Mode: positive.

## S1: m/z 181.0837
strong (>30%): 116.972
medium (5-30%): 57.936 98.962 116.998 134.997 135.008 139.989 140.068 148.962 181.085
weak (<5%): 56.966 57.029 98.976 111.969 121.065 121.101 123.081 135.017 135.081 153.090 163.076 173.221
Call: Ion formula probably C8H14NaO3+. The call may need more than this one scan. Much of the strong signal is not assigned to this ion. Retention 2.5 min.

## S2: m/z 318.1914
strong (>30%): 154.123 [C9H16NO+] 318.191 [C15H28NO6+ precursor]
medium (5-30%): 56.050 67.055 [C5H7+] 69.071 [C5H9+] 95.086 [C7H11+] 109.102 [C8H13+] 119.086 [C9H11+] 129.055 [C6H9O3+] 137.096 [C9H13O+] 300.180
weak (<5%): 69.034 81.034 91.055 [C7H7+] 93.070 111.044 111.117 136.112 172.134 [C9H18NO2+] 173.118 248.938 301.164
Call: Ion formula probably C15H28NO6+. The call may need more than this one scan. Retention 2.6 min.

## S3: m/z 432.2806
strong (>30%): 89.060 [C4H9O2+] 133.086 [C6H13O3+]
medium (5-30%): 87.045 [C4H7O2+] 177.112 [C8H17O4+] 415.254
weak (<5%): 73.065 107.071 131.070 221.139 239.149 283.174 327.202 371.227
Call: [M+NH4]+ of C18H38O10, probably Nonaethylene glycol, OCCOCCOCCOCCOCCOCCOCCOCCOCCO. Class: Organooxygen compounds. Retention 2.6 min.
Structure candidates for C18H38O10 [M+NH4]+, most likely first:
Nonaethylene glycol, OCCOCCOCCOCCOCCOCCOCCOCCOCCO (0.88)
something else (0.12)

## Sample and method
Organism: Homo sapiens
Instrument: Q Exactive
Extract: methanol-water (4:1)
Material: cerebrospinal fluid
Method: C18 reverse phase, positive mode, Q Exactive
Clinical group: healthy
Study: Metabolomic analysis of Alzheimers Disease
Tags: Alzheimer's, Plasma, CSF
MassIVE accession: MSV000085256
